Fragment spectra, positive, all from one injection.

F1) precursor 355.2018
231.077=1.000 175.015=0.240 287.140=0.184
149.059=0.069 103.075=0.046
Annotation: Tentative composition C19H32O4P+. It comes off at 15.2 min.
Peak assignments: 287.140 C14H24O4P+ (loss of C5H8); 231.077 C10H16O4P+; 175.015 C6H8O4P+

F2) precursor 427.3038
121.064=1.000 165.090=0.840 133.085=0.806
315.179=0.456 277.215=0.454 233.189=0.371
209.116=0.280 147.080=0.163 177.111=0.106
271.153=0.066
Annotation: Tentatively CC(C)(C)CC(C)(C)c1ccc(OCCOCCOCCOCCOCCO)cc1 (C24H42O6, [M+H]+). Class: Benzene and substituted derivatives. It comes off at 15.6 min.
Chance of each structure for C24H42O6 [M+H]+: CC(C)(C)CC(C)(C)c1ccc(OCCOCCOCCOCCOCCO)cc1 (69%); CCCCCC(C)(C)c1ccc(OCCOCCOCCOCCOCCO)cc1 (4%); not listed (27%)
Peak assignments: 315.179 C16H27O6+; 277.215 C18H29O2+; 271.153 C14H23O5+; 233.189 C16H25O+; 209.116 C12H17O3+; 165.090 C10H13O2+; 147.080 C10H11O+; 121.064 C8H9O+

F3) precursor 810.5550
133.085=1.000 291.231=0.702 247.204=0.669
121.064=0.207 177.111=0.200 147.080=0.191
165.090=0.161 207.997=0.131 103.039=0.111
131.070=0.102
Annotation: Tentatively CCCCCCCCCc1ccc(OCCOCCOCCOCCOCCOCCOCCOCCOCCOCCOCCOCCOCCO)cc1 or a related isomer (C41H76O14, [M+NH4]+). Class: Phenol ethers. It comes off at 16.0 min.
Chance of each structure for C41H76O14 [M+NH4]+: CCCCCCCCCc1ccc(OCCOCCOCCOCCOCCOCCOCCOCCOCCOCCOCCOCCOCCO)cc1 (38%); CCC(C)CCC(CC)c1ccc(OCCOCCOCCOCCOCCOCCOCCOCCOCCOCCOCCOCCOCCO)cc1 (6%); CCCCCCC(C)(C)c1ccc(OCCOCCOCCOCCOCCOCCOCCOCCOCCOCCOCCOCCOCCO)cc1 (5%); CCCCCC(C)(CC)c1ccc(OCCOCCOCCOCCOCCOCCOCCOCCOCCOCCOCCOCCOCCO)cc1 (4%); not listed (47%)
Peak assignments: 291.231 C19H31O2+; 247.204 C17H27O+; 177.111 C8H17O4+; 165.090 C10H13O2+; 147.080 C10H11O+; 133.085 C6H13O3+; 131.070 C6H11O3+; 121.064 C8H9O+; 103.039 C4H7O3+

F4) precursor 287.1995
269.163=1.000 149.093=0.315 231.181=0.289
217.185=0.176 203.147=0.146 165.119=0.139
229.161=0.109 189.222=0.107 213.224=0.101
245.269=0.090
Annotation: Ion formula C19H27O2+; adduct and structure open. This scan alone may not settle the call. Some main peaks are unassigned, so the spectrum may be mixed. It comes off at 16.0 min.

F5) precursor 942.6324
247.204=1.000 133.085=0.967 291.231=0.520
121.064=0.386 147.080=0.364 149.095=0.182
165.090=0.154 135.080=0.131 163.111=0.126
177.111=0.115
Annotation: Tentatively CCCCCCCCCc1ccc(OCCOCCOCCOCCOCCOCCOCCOCCOCCOCCOCCOCCOCCOCCOCCOCCO)cc1 or a related isomer (C47H88O17, [M+NH4]+). It comes off at 15.4 min.
Chance of each structure for C47H88O17 [M+NH4]+: CCCCCCCCCc1ccc(OCCOCCOCCOCCOCCOCCOCCOCCOCCOCCOCCOCCOCCOCCOCCOCCO)cc1 (19%); CCCCCC(C)(CC)c1ccc(OCCOCCOCCOCCOCCOCCOCCOCCOCCOCCOCCOCCOCCOCCOCCOCCO)cc1 (5%); CCCCCCC(C)(C)c1ccc(OCCOCCOCCOCCOCCOCCOCCOCCOCCOCCOCCOCCOCCOCCOCCOCCO)cc1 (4%); CCCC(C)(CC(C)C)c1ccc(OCCOCCOCCOCCOCCOCCOCCOCCOCCOCCOCCOCCOCCOCCOCCOCCO)cc1 (3%); not listed (69%)
Peak assignments: 291.231 C19H31O2+; 247.204 C17H27O+; 177.111 C8H17O4+; 165.090 C10H13O2+; 163.111 C11H15O+; 149.095 C10H13O+; 147.080 C10H11O+; 135.080 C9H11O+; 133.085 C6H13O3+; 121.064 C8H9O+

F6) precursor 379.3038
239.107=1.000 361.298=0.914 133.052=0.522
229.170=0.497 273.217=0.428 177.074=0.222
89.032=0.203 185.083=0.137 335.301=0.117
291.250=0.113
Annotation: Ion formula C20H43O6+; adduct and structure open. This scan alone may not settle the call. Some main peaks are unassigned, so the spectrum may be mixed. It comes off at 15.3 min.

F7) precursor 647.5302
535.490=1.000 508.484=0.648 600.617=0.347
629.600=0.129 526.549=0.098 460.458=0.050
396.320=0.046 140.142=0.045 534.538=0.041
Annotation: Reads as inorganic or metal-containing ion. This scan alone may not settle the call. It comes off at 16.1 min.

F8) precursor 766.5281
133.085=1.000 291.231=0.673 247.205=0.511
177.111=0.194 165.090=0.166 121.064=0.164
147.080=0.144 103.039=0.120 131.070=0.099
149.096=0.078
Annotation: Tentatively CCCCCCCCCc1ccc(OCCOCCOCCOCCOCCOCCOCCOCCOCCOCCOCCOCCO)cc1 or a related isomer (C39H72O13, [M+NH4]+). Class: Phenol ethers. It comes off at 16.2 min.
Chance of each structure for C39H72O13 [M+NH4]+: CCCCCCCCCc1ccc(OCCOCCOCCOCCOCCOCCOCCOCCOCCOCCOCCOCCO)cc1 (36%); CCC(C)CCC(CC)c1ccc(OCCOCCOCCOCCOCCOCCOCCOCCOCCOCCOCCOCCO)cc1 (4%); CCCCCCC(C)(C)c1ccc(OCCOCCOCCOCCOCCOCCOCCOCCOCCOCCOCCOCCO)cc1 (3%); not listed (57%)
Peak assignments: 291.231 C19H31O2+; 247.205 C17H27O+; 177.111 C8H17O4+; 165.090 C10H13O2+; 149.096 C10H13O+; 147.080 C10H11O+; 133.085 C6H13O3+; 131.070 C6H11O3+; 121.064 C8H9O+; 103.039 C4H7O3+

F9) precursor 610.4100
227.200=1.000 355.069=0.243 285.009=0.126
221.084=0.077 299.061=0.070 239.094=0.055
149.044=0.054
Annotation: Reads as siloxane background ion. It comes off at 15.9 min.

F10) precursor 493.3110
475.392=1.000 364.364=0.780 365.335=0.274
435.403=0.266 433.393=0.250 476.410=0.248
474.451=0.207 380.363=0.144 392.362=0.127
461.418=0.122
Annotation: Ion formula C26H46NaO7+; adduct and structure open. This ion alone may not settle the call. It comes off at 15.1 min.

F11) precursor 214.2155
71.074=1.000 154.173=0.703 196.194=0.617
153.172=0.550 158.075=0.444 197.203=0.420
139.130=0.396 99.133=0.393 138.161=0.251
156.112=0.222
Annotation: Tentative composition C13H28NO+. Some main peaks are unassigned, so the spectrum may be mixed. It comes off at 15.3 min.

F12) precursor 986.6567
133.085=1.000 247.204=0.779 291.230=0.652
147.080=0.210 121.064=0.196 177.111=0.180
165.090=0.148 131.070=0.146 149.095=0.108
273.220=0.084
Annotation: Tentatively CCCCCCCCCc1ccc(OCCOCCOCCOCCOCCOCCOCCOCCOCCOCCOCCOCCOCCOCCOCCOCCOCCO)cc1 (C49H92O18, [M+NH4]+). It comes off at 15.2 min.
Chance of each structure for C49H92O18 [M+NH4]+: CCCCCCCCCc1ccc(OCCOCCOCCOCCOCCOCCOCCOCCOCCOCCOCCOCCOCCOCCOCCOCCOCCO)cc1 (60%); not listed (40%)
Peak assignments: 291.230 C19H31O2+; 273.220 C19H29O+; 247.204 C17H27O+; 177.111 C8H17O4+; 165.090 C10H13O2+; 149.095 C10H13O+; 147.080 C10H11O+; 133.085 C6H13O3+; 131.070 C6H11O3+; 121.064 C8H9O+

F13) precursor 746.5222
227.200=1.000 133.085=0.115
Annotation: Tentatively CCCCCCCCCCCC(=O)OCCOCCOCCOCCOCCOCCOCCOCCOCCOCCOCCOCCO or a related isomer (C36H72O14, [M+NH4]+). Class: Fatty Acyls. It comes off at 15.2 min.
Chance of each structure for C36H72O14 [M+NH4]+: CCCCCCCCCCCC(=O)OCCOCCOCCOCCOCCOCCOCCOCCOCCOCCOCCOCCO (51%); not listed (49%)
Peak assignments: 227.200 C14H27O2+; 133.085 C6H13O3+

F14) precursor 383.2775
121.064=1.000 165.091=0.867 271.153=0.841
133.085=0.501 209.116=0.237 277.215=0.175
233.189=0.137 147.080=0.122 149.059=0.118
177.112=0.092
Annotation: Likely Triton X-45(n=4), CC(C)(C)CC(C)(C)c1ccc(OCCOCCOCCOCCO)cc1 (C22H38O5, [M+H]+). It comes off at 15.4 min.
Chance of each structure for C22H38O5 [M+H]+: Triton X-45(n=4), CC(C)(C)CC(C)(C)c1ccc(OCCOCCOCCOCCO)cc1 (75%); not listed (25%)
Peak assignments: 277.215 C18H29O2+ (piece *CCOCCOc1ccc(C(C)(C)CC(C)(C)C)cc1); 271.153 C14H23O5+ (piece *c1ccc(OCCOCCOCCOCCO)cc1); 233.189 C16H25O+ (piece *CCOc1ccc(C(C)(C)CC(C)(C)C)cc1); 209.116 C12H17O3+; 165.091 C10H13O2+; 149.059 C9H9O2+; 147.080 C10H11O+; 121.064 C8H9O+

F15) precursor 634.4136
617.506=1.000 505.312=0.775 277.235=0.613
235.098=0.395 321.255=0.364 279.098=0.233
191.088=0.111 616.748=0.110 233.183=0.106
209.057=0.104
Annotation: Ion formula C32H60NO11+; adduct and structure open. This scan alone may not settle the call. It comes off at 16.0 min.
Peak assignments: 505.312 C29H45O7+; 321.255 C24H33+; 277.235 C15H33O4+; 235.098 C16H13NO+•

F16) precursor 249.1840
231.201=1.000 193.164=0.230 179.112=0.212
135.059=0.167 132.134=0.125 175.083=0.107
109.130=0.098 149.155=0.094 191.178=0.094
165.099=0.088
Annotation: Ion formula C16H25O2+; adduct and structure open. This scan alone may not settle the call. Some main peaks are unassigned, so the spectrum may be mixed. It comes off at 15.2 min.

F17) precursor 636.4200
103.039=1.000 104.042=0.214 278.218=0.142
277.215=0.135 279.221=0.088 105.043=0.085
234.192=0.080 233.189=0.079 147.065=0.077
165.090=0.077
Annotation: Tentative composition C32H60NO11+. What was isolated is the M+2 isotope of that ion. It comes off at 16.1 min.

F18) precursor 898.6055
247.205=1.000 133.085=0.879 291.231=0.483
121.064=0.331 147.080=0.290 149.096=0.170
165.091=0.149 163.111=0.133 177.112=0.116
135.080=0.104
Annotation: Tentatively CCCCCCCCCc1ccc(OCCOCCOCCOCCOCCOCCOCCOCCOCCOCCOCCOCCOCCOCCOCCO)cc1 or a related isomer (C45H84O16, [M+NH4]+). It comes off at 15.6 min.
Chance of each structure for C45H84O16 [M+NH4]+: CCCCCCCCCc1ccc(OCCOCCOCCOCCOCCOCCOCCOCCOCCOCCOCCOCCOCCOCCOCCO)cc1 (25%); CCCCCC(C)(CC)c1ccc(OCCOCCOCCOCCOCCOCCOCCOCCOCCOCCOCCOCCOCCOCCOCCO)cc1 (4%); not listed (71%)
Peak assignments: 291.231 C19H31O2+; 247.205 C17H27O+; 177.112 C8H17O4+; 165.091 C10H13O2+; 163.111 C11H15O+; 149.096 C10H13O+; 147.080 C10H11O+; 135.080 C9H11O+; 133.085 C6H13O3+; 121.064 C8H9O+

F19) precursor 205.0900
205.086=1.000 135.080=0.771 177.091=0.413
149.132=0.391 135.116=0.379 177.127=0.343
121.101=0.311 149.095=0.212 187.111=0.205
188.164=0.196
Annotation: No annotation. It comes off at 15.7 min.

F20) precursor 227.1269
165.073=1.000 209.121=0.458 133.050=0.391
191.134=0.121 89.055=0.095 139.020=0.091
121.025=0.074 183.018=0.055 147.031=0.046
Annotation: Ion formula C12H19O4+; adduct and structure open. This scan alone may not settle the call. Some main peaks are unassigned, so the spectrum may be mixed. It comes off at 16.2 min.

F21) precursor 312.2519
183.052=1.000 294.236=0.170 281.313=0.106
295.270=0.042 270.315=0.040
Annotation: Tentative composition C18H34NO3+. This scan alone may not settle the call. Some main peaks are unassigned, so the spectrum may be mixed. It comes off at 16.1 min.

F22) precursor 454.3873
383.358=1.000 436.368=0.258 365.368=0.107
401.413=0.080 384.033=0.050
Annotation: Tentative composition C27H52NO4+. This scan alone may not settle the call. It comes off at 15.2 min.

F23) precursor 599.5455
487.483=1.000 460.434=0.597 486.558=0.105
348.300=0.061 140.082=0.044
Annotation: C35H67N8+; most likely C35H66N8 as [M+H]+. No structure assigned. This scan alone may not settle the call. It comes off at 15.0 min.
Chance of each structure for C35H66N8 [M+H]+: CC(C)(C)CC(C)(C)Nc1nc2nc(n1)N(C1CC(C)(C)NC(C)(C)C1)CCCCCCN2C1CC(C)(C)NC(C)(C)C1 (18%); Cc1nc(NC2CCCCC2)nc(N(CCCCCCN(C)C2CC(C)(C)NC(C)(C)C2)C2CC(C)(C)NC(C)(C)C2)n1 (4%); not listed (78%)
Peak assignments: 487.483 C32H61N3+•; 460.434 C28H54N5+

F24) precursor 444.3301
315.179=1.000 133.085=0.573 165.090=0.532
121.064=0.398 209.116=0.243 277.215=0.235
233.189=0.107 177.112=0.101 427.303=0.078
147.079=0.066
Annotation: Likely CC(C)(C)CC(C)(C)c1ccc(OCCOCCOCCOCCOCCO)cc1 (C24H42O6, [M+NH4]+). It comes off at 16.2 min.
Chance of each structure for C24H42O6 [M+NH4]+: CC(C)(C)CC(C)(C)c1ccc(OCCOCCOCCOCCOCCO)cc1 (71%); CCCCCC(C)(C)c1ccc(OCCOCCOCCOCCOCCO)cc1 (4%); not listed (25%)
Peak assignments: 427.303 C24H43O6+ (loss of NH3); 315.179 C16H27O6+ (piece *c1ccc(OCCOCCOCCOCCOCCO)cc1); 233.189 C16H25O+ (piece *CCOc1ccc(C(C)(C)CC(C)(C)C)cc1); 209.116 C12H17O3+; 165.090 C10H13O2+; 147.079 C10H11O+; 121.064 C8H9O+

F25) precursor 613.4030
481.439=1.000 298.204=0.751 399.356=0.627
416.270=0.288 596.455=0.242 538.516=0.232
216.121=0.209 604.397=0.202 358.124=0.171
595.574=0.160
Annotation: Tentative composition C32H57N2O9+. This scan alone may not settle the call. It comes off at 15.6 min.

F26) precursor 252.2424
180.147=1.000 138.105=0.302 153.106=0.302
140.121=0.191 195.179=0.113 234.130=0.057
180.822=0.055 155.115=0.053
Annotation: Ion formula C15H30N3+; adduct and structure open. This scan alone may not settle the call. Some main peaks are unassigned, so the spectrum may be mixed. It comes off at 15.6 min.

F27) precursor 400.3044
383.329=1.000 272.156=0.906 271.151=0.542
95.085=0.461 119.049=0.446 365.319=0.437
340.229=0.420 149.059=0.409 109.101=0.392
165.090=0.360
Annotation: Tentative composition C22H42NO5+. This scan alone may not settle the call. It comes off at 15.5 min.
Peak assignments: 271.151 C14H23O5+; 165.090 C10H13O2+; 149.059 C9H9O2+; 119.049 C8H7O+; 109.101 C8H13+; 95.085 C7H11+

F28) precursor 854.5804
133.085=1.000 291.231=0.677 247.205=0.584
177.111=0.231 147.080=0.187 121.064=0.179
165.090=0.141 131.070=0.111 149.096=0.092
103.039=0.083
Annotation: Tentatively CCCCCCCCCc1ccc(OCCOCCOCCOCCOCCOCCOCCOCCOCCOCCOCCOCCOCCOCCO)cc1 or a related isomer (C43H80O15, [M+NH4]+). It comes off at 15.8 min.
Chance of each structure for C43H80O15 [M+NH4]+: CCCCCCCCCc1ccc(OCCOCCOCCOCCOCCOCCOCCOCCOCCOCCOCCOCCOCCOCCO)cc1 (23%); CCC(C)CCC(CC)c1ccc(OCCOCCOCCOCCOCCOCCOCCOCCOCCOCCOCCOCCOCCOCCO)cc1 (4%); CCCCCCC(C)(C)c1ccc(OCCOCCOCCOCCOCCOCCOCCOCCOCCOCCOCCOCCOCCOCCO)cc1 (3%); not listed (70%)
Peak assignments: 291.231 C19H31O2+; 247.205 C17H27O+; 177.111 C8H17O4+; 165.090 C10H13O2+; 149.096 C10H13O+; 147.080 C10H11O+; 133.085 C6H13O3+; 131.070 C6H11O3+; 121.064 C8H9O+; 103.039 C4H7O3+

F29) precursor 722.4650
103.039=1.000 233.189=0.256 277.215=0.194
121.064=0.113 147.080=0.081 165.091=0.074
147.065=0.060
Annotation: Tentatively CC(C)(C)CC(C)(C)c1ccc(OCCOCCOCCOCCOCCOCCOCCOCCOCCOCCOCC(=O)O)cc1 (C36H64O13, [M+NH4]+). It comes off at 15.4 min.
Chance of each structure for C36H64O13 [M+NH4]+: CC(C)(C)CC(C)(C)c1ccc(OCCOCCOCCOCCOCCOCCOCCOCCOCCOCCOCC(=O)O)cc1 (54%); CCCCCCCCc1ccc(OCCOCCOCCOCCOCCOCCOCCOCCOCCOCCOCC(=O)O)cc1 (14%); not listed (32%)
Peak assignments: 277.215 C18H29O2+; 233.189 C16H25O+; 165.091 C10H13O2+; 147.080 C10H11O+; 147.065 C6H11O4+; 121.064 C8H9O+; 103.039 C4H7O3+

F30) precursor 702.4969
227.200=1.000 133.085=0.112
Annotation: Likely CCCCCCCCCCCC(=O)OCCOCCOCCOCCOCCOCCOCCOCCOCCOCCOCCO or a close isomer (C34H68O13, [M+NH4]+). Class: Fatty Acyls. It comes off at 15.4 min.
Chance of each structure for C34H68O13 [M+NH4]+: CCCCCCCCCCCC(=O)OCCOCCOCCOCCOCCOCCOCCOCCOCCOCCOCCO (75%); not listed (25%)
Peak assignments: 227.200 C14H27O2+; 133.085 C6H13O3+

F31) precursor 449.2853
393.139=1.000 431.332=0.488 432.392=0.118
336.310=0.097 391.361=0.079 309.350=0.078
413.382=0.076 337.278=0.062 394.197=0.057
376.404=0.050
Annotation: Ion formula C24H42NaO6+; adduct and structure open. This ion alone may not settle the call. Some main peaks are unassigned, so the spectrum may be mixed. It comes off at 15.6 min.

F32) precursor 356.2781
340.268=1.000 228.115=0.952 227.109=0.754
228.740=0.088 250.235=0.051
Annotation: Tentative composition C20H38NO4+. This scan alone may not settle the call. Some main peaks are unassigned, so the spectrum may be mixed. It comes off at 15.8 min.

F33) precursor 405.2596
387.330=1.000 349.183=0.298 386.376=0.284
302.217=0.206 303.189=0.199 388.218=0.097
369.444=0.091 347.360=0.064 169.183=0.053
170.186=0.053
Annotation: Ion formula C22H38NaO5+; adduct and structure open. This ion alone may not settle the call. Some main peaks are unassigned, so the spectrum may be mixed. It comes off at 15.5 min.

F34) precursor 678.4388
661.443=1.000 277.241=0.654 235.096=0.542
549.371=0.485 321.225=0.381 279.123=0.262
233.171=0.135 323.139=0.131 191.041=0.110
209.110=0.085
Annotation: Ion formula C34H64NO12+; adduct and structure open. This scan alone may not settle the call. It comes off at 15.8 min.
Peak assignments: 321.225 C16H33O6+; 279.123 C15H19O5+; 277.241 C18H31NO+•; 235.096 C13H15O4+

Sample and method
Source: Homo sapiens
Instrument: LTQ Orbitrap Velos
Time: 36 h
Treatment: mock infection
Material: primary human airway epithelial cells
Method: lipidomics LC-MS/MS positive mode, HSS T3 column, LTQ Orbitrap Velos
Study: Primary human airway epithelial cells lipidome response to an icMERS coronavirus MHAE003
